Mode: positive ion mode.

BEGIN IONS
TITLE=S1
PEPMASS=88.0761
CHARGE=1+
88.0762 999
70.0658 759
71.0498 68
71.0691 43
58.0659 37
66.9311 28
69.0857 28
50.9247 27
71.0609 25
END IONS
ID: Neutral losses: H2O to 70.0658. Small ions: 71.0498 C4H7O+, 70.0658 C4H8N+. Possible markers: 70.0658 (proline immonium). Retention time: 210 s. CE 35.

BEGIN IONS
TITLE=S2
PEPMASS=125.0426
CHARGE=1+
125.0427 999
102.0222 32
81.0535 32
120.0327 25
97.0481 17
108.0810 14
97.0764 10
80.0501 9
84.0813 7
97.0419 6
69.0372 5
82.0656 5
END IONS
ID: The ion is C6H6NO2+. The selected precursor is its M+1 isotope peak. Retention time: 215 s. CE 35.

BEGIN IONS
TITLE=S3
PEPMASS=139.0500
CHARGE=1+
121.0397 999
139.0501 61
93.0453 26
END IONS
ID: Likely Urocanic acid, O=C(O)C=Cc1cnc[nH]1 (C6H6N2O2, [M+H]+). Retention time: 218 s. CE 35.
Fragment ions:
- m/z 121.0397 C6H5N2O+ (loss of H2O)
- m/z 139.0501 C6H7N2O2+ (precursor)
Candidates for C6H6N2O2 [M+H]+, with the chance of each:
- Urocanic acid, O=C(O)C=Cc1cnc[nH]1 70%
- other 30%

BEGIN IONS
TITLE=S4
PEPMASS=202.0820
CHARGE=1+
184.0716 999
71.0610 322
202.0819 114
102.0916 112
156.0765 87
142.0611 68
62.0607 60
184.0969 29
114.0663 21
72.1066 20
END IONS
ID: Neutral losses: H2O to 184.0716. Small ions: 142.0611 C5H8N3O2+, 102.0916 C5H12NO+, 71.0610 C3H7N2+. Retention time: 200 s. CE 35.

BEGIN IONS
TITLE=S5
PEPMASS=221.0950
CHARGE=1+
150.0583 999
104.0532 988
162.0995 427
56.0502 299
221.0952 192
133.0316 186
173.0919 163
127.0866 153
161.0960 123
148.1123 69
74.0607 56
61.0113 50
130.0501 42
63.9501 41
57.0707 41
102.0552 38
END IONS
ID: [M+H]+ of C8H16N2O3S; a weak lead is Alanyl-methionine, CSCCC(NC(=O)C(C)N)C(=O)O or something close to it. Likely class: Carboxylic acids and derivatives. Retention time: 227 s. CE 35.
Fragment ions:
- m/z 56.0502 C3H6N+
- m/z 57.0707 C4H9+
- m/z 61.0113 C2H5S+
- m/z 74.0607 C3H8NO+
- m/z 104.0532 C4H10NS+
- m/z 127.0866 C6H11N2O+ (loss of C2H6O2S)
- m/z 130.0501 C5H8NO3+ (loss of C3H9NS)
- m/z 133.0316 C5H9O2S+ (loss of C3H8N2O)
- m/z 150.0583 C5H12NO2S+ (loss of C3H5NO)
- m/z 173.0919 C7H13N2O3+ (loss of CH4S)
- m/z 221.0952 C8H17N2O3S+ (precursor)
Candidates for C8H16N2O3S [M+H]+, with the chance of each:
- Alanyl-methionine, CSCCC(NC(=O)C(C)N)C(=O)O 55%
- H-Met-Ala-OH, CSCCC(N)C(=O)NC(C)C(=O)O 3%
- other 42%

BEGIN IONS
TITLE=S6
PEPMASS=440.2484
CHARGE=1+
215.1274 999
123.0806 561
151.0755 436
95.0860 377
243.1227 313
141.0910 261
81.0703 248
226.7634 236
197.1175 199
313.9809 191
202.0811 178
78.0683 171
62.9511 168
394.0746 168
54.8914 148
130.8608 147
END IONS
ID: Small ions: 141.0910 C8H13O2+, 123.0806 C8H11O+, 95.0860 C7H11+, 81.0703 C6H9+. Retention time: 197 s. CE 35.

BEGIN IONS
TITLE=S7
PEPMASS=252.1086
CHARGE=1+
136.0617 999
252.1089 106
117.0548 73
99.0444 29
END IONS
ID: Tentatively Deoxyadenosine, Nc1ncnc2c1ncn2C1CC(O)C(CO)O1 (C10H13N5O3, [M+H]+). Retention time: 228 s. CE 35.
Fragment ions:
- m/z 117.0548 C5H9O3+
- m/z 136.0617 C5H6N5+
- m/z 252.1089 C10H14N5O3+ (precursor)
Candidates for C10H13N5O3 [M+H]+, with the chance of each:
- Deoxyadenosine, Nc1ncnc2c1ncn2C1CC(O)C(CO)O1 56%
- 5'-deoxyadenosine, CC1OC(n2cnc3c(N)ncnc32)C(O)C1O 5%
- other 39%

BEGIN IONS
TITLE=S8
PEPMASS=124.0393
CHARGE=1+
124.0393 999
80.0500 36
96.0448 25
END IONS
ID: Likely nicotinic acid, O=C(O)c1cccnc1 (C6H5NO2, [M+H]+). Likely class: Pyridines and derivatives. Retention time: 217 s. CE 35.
Fragment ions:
- m/z 80.0500 C5H6N+ (loss of CO2)
- m/z 96.0448 C5H6NO+ (loss of CO)
- m/z 124.0393 C6H6NO2+ (precursor)
Candidates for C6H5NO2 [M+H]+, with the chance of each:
- nicotinic acid, O=C(O)c1cccnc1 76%
- Isonicotinic acid, O=C(O)c1ccncc1 10%
- other 14%

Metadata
MS platform: Q Exactive
Latitude and longitude as deposited: 48.15 N, 123.01 W
Material: marine particulate matter on filter
Dose: 90 nM
Time: 96 hours
Setting: Puget Sound seawater, 8 m depth, summer
Treatment: 13C7,15N-labelled homarine
Method: HILIC positive mode DDA
Data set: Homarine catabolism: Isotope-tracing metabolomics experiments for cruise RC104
